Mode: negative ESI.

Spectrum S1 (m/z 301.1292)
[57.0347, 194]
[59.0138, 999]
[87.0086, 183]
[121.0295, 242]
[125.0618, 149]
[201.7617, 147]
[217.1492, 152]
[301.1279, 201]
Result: Best ion formula, uncertain: C14H21O7-. The spectrum may be mixed. Observed at 16.3 min. CE 30.

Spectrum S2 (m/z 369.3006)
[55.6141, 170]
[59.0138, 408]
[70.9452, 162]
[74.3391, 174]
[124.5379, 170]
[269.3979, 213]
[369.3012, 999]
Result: The ion is C22H41O4-. This scan alone may not settle the call. The spectrum may be mixed. Observed at 16.3 min. CE 30.

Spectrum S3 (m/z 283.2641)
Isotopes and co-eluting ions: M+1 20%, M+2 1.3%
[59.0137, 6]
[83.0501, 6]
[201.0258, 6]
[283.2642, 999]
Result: Best ion formula, uncertain: C18H35O2-. Observed at 16.3 min. CE 30.

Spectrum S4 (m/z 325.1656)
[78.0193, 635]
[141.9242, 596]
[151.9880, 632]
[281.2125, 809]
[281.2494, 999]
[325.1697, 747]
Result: Best ion formula, uncertain: C17H25O6-. Another ion of the same compound would help confirm this. The spectrum may be mixed. Observed at 16.3 min. CE 30.

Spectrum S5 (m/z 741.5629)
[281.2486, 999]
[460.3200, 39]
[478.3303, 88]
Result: Best ion formula, uncertain: C42H79NO7P-. Observed at 16.3 min. CE 30.

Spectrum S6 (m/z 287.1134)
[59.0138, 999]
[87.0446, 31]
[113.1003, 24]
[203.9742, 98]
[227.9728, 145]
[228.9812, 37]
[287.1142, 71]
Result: Best ion formula, uncertain: C13H19O7-. The spectrum may be mixed. Observed at 16.3 min. CE 30.

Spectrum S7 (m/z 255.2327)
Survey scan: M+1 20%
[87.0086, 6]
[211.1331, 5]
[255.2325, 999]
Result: Best ion formula, uncertain: C16H31O2-. This scan alone may not settle the call. Observed at 16.3 min. CE 30.

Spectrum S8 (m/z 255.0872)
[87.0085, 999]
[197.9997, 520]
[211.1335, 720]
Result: Best ion formula, uncertain: C12H15O6-. The spectrum may be mixed. Observed at 16.3 min. CE 30.

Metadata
Species: Caenorhabditis elegans
Mass spectrometer: Thermo Orbitrap ID-X Tribrid
Study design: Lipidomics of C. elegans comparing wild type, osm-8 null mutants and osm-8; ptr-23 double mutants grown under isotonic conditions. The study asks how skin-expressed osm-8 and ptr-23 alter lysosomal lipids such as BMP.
Sample metadata: medium: NGM plates with OP50, 51 mM NaCl; material: whole worms (day 1 adults); genotype: osm-8(dr170) mutant; time: day 1 adult; method: negative mode lipidomics, C18
Study: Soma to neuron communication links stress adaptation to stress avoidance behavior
